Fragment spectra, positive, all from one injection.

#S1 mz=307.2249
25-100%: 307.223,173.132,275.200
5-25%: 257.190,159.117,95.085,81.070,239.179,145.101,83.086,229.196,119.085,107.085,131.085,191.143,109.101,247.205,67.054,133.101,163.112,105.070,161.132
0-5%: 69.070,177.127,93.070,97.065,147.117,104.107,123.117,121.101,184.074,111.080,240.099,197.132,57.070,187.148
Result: By mass alone: 173.132 C13H17+, 163.112 C11H15O+, 161.132 C12H17+, 159.117 C12H15+, 147.117 C11H15+, 145.101 C11H13+, 133.101 C10H13+, 131.085 C10H11+, 123.117 C9H15+, 121.101 C9H13+, 119.085 C9H11+, 111.080 C7H11O+, 109.101 C8H13+, 107.085 C8H11+, 105.070 C8H9+, 104.107 C5H14NO+, 97.065 C6H9O+, 95.085 C7H11+, 93.070 C7H9+, 83.086 C6H11+, 81.070 C6H9+, 69.070 C5H9+, 67.054 C5H7+, 57.070 C4H9+. Formula: undetermined. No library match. Eluted at 373 s.

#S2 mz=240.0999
25-100%: 240.100 [precursor],125.000 [C2H6O4P+],86.096 [C5H12N+],181.026 [C5H10O5P+ loss of C3H9N],179.143
5-25%: 57.070 [C4H9+],95.085 [C7H11+],81.070 [C6H9+],109.101 [C8H13+],180.146,71.086 [C5H11+],83.086 [C6H11+],123.117,67.055 [C5H7+],69.070 [C5H9+]
0-5%: 97.101 [C7H13+],123.080 [C8H11O+],55.055 [C4H7+],89.060 [C4H9O2+],85.101 [C6H13+],200.200
Result: Tentative composition C8H19NO5P+. Estimated probability 0.52. Eluted at 374 s.
Chance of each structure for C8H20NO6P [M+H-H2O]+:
Glycero-3-phosphocholine, C[N+](C)(C)CCOP(=O)([O-])OCC(O)CO: 30%
other: 70%

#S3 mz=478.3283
25-100%: 86.096 [C5H12N+],478.329 [precursor],163.015 [C5H8O4P+]
5-25%: 125.000 [C2H6O4P+],419.255 [C21H40O6P+ loss of C3H9N],184.073 [C5H15NO4P+],71.073,57.070 [C4H9+],71.086 [C5H11+],95.085 [C7H11+]
0-5%: 181.026 [C5H10O5P+]
Result: Likely the lipid LPC 16:0 (C24H50NO7P, [M+H-H2O]+). Estimated probability 0.82. Eluted at 375 s.

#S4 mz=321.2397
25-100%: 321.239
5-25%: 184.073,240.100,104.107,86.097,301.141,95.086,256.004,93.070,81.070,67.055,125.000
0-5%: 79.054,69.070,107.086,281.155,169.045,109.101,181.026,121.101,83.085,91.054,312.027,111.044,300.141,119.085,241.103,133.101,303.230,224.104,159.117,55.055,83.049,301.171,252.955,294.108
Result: By mass alone: 121.101 C9H13+, 119.085 C9H11+, 111.044 C6H7O2+, 109.101 C8H13+, 107.086 C8H11+, 104.107 C5H14NO+, 95.086 C7H11+, 93.070 C7H9+, 91.054 C7H7+, 86.097 C5H12N+, 83.085 C6H11+, 83.049 C5H7O+, 81.070 C6H9+, 79.054 C6H7+, 69.070 C5H9+, 67.055 C5H7+, 55.055 C4H7+. Formula: undetermined. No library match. Eluted at 378 s.

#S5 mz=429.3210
25-100%: 129.055 [C6H9O3+],69.034 [C4H5O+],83.049 [C5H7O+],81.034 [C5H5O+],95.085 [C7H11+],121.101 [C9H13+],111.044 [C6H7O2+],81.070 [C6H9+],69.070 [C5H9+],135.117 [C10H15+]
5-25%: 99.044 [C5H7O2+],85.028 [C4H5O2+],57.034 [C3H5O+],83.086 [C6H11+],109.101 [C8H13+],67.055 [C5H7+],97.101 [C7H13+],104.107,411.310 [C24H43O5+ loss of H2O],149.132 [C11H17+],107.085 [C8H11+],55.055 [C4H7+],147.065 [C6H11O4+],265.252 [C18H33O+],93.070 [C7H9+],247.241 [C18H31+],296.296,71.050 [C4H7O+],57.070 [C4H9+],73.029 [C3H5O2+],111.117 [C8H15+],163.148 [C12H19+],123.117 [C9H15+]
0-5%: 184.073,411.084,91.039 [C3H7O3+]
Result: Tentatively Sorbitan monooleate, CCCCCCCCC=CCCCCCCCC(=O)OCC(O)C1OCC(O)C1O or a related isomer (C24H44O6, [M+H]+). Likely class: Fatty Acyls. Estimated probability 0.52. Eluted at 379 s.
Chance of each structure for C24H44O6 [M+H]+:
Sorbitan monooleate, CCCCCCCCC=CCCCCCCCC(=O)OCC(O)C1OCC(O)C1O: 38%
CCCCCCCCC=CCCCCCCCC(=O)OC(CO)C1OCC(O)C1O: 5%
other: 57%

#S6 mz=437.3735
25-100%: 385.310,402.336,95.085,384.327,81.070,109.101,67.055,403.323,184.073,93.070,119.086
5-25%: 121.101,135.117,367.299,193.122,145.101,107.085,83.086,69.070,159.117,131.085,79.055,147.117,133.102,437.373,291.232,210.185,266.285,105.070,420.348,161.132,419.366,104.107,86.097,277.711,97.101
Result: Neutral losses: H2O + NH3 to 402.336. Formula candidates: C26H49N2O3+ (score 0.93, explains 78%). If right, neutral C26H48N2O3, [M+H]+. Assuming C26H49N2O3+: main product ions: 420.348 C26H46NO3+, 402.336 C26H44NO2+, 384.327 C26H42NO+, 291.232 C19H31O2+, 266.285 C18H36N+, 210.185 C13H24NO+, 193.122 C12H17O2+, 161.132 C12H17+, 159.117 C12H15+, 147.117 C11H15+, 145.101 C11H13+, 135.117 C10H15+, 133.102 C10H13+, 131.085 C10H11+, 121.101 C9H13+, 119.086 C9H11+, 109.101 C8H13+, 107.085 C8H11+, 105.070 C8H9+, 104.107 C5H14NO+, 97.101 C7H13+, 95.085 C7H11+, 93.070 C7H9+, 86.097 C5H12N+, 83.086 C6H11+, 81.070 C6H9+, 79.055 C6H7+, 69.070 C5H9+, 67.055 C5H7+. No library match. Eluted at 379 s.

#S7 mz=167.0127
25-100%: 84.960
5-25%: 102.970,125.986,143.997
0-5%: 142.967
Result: Reads as inorganic or metal-containing ion. Estimated probability 0.80. Eluted at 381 s.

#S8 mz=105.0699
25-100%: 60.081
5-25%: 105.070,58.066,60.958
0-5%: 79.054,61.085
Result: Tentative composition C8H9+. Eluted at 382 s.

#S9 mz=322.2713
25-100%: 322.272 [precursor],91.054 [C7H7+]
5-25%: 198.128,273.185,235.167 [C13H24NaO2+ loss of C5H13N],291.195
0-5%: 169.045,95.086 [C7H11+],81.070 [C6H9+],71.086 [C5H11+],303.232,67.055 [C5H7+],121.101 [C9H13+],163.111,104.107 [C5H14NO+],57.071 [C4H9+],109.102 [C8H13+],97.101 [C7H13+],181.102,119.085 [C9H11+],133.102 [C10H13+],282.143,93.070 [C7H9+],245.192,184.072,69.070 [C5H9+],69.890
Result: Likely formula C18H37NO2 ([M+Na]+, ion C18H37NNaO2+). This ion alone may not settle the call. Estimated probability 0.87. Eluted at 382 s.

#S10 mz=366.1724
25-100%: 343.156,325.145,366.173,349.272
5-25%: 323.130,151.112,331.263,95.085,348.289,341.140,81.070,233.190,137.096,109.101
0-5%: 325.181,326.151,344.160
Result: By mass alone: 151.112 C10H15O+, 137.096 C9H13O+, 109.101 C8H13+, 95.085 C7H11+, 81.070 C6H9+. Formula: undetermined. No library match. Eluted at 383 s.

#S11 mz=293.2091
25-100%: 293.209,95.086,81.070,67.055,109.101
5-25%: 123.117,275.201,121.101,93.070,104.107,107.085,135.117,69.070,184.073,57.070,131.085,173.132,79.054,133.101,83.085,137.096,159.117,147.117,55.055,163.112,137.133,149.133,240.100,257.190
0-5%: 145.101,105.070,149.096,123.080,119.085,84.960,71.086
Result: By mass alone: 173.132 C13H17+, 149.096 C10H13O+, 147.117 C11H15+, 145.101 C11H13+, 137.133 C10H17+, 137.096 C9H13O+, 131.085 C10H11+, 123.117 C9H15+, 121.101 C9H13+, 119.085 C9H11+, 109.101 C8H13+, 107.085 C8H11+, 104.107 C5H14NO+, 95.086 C7H11+, 93.070 C7H9+, 83.085 C6H11+, 81.070 C6H9+, 79.054 C6H7+, 71.086 C5H11+, 69.070 C5H9+, 67.055 C5H7+, 57.070 C4H9+, 55.055 C4H7+. Formula: undetermined. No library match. Eluted at 383 s.

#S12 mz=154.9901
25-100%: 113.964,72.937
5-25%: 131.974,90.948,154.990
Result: Reads as inorganic or metal-containing ion. Estimated probability 0.80. Eluted at 384 s.

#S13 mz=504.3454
25-100%: 86.096 [C5H12N+],504.344 [precursor],163.015 [C5H8O4P+]
5-25%: 125.000 [C2H6O4P+],104.107 [C5H14NO+],445.270 [C23H42O6P+ loss of C3H9N],467.298,184.073 [C5H15NO4P+],468.302 [C26H45O5P+•],71.073,181.026 [C5H10O5P+],95.085 [C7H11+],81.070 [C6H9+]
0-5%: 69.070 [C5H9+]
Result: Tentative composition C26H51NO6P+. Estimated probability 0.84. Eluted at 385 s.

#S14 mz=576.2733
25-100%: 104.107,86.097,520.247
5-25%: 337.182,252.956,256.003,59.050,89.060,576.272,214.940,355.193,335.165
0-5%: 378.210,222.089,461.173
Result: By mass alone: 104.107 C5H14NO+, 89.060 C4H9O2+, 86.097 C5H12N+, 59.050 C3H7O+. Formula: undetermined. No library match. Eluted at 386 s.

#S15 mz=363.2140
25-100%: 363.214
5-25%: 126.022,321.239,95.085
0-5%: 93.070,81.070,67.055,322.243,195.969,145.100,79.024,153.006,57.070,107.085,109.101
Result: Tentative composition C19H32NaO5+. This ion alone may not settle the call. Eluted at 388 s.

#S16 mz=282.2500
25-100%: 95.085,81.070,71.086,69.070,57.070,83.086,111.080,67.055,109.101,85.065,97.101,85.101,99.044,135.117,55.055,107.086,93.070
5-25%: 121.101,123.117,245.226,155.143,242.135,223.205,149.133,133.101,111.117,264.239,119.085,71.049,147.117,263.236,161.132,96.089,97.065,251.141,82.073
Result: Neutral losses: H2O to 264.239. By mass alone: 85.101 C6H13+, 81.070 C6H9+, 71.086 C5H11+, 71.049 C4H7O+, 69.070 C5H9+, 67.055 C5H7+, 57.070 C4H9+, 55.055 C4H7+. Formula: undetermined. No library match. Eluted at 389 s.

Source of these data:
Organism or sample type: Mus musculus
MS platform: Q Exactive
Sample: method: C18 reverse phase, positive mode, Q Exactive; material: serum; strain: C57BL/6N; extract: methanol-water (4:1); treatment: sleep deprivation
Project: ONR Primary - plasma
